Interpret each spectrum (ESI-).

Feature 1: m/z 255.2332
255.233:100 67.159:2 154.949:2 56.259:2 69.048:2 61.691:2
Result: The ion is C16H31O2-. This scan alone may not settle the call. It comes off at 646 s. Energy setting: 77.

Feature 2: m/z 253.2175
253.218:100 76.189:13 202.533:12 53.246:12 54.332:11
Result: The ion is C16H29O2-. This scan alone may not settle the call. It comes off at 645 s. Energy setting: 77.

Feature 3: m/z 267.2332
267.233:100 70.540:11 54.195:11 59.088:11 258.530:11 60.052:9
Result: Best ion formula, uncertain: C17H31O2-. This scan alone may not settle the call. It comes off at 646 s. Energy setting: 77.

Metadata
Sample origin: Escherichia coli
Mass spectrometer: Thermo Orbitrap Exploris 240
Material: bacterial cell pellet
Time: 4 h
Strain: clinical isolate
Dose: 4x MIC
Project: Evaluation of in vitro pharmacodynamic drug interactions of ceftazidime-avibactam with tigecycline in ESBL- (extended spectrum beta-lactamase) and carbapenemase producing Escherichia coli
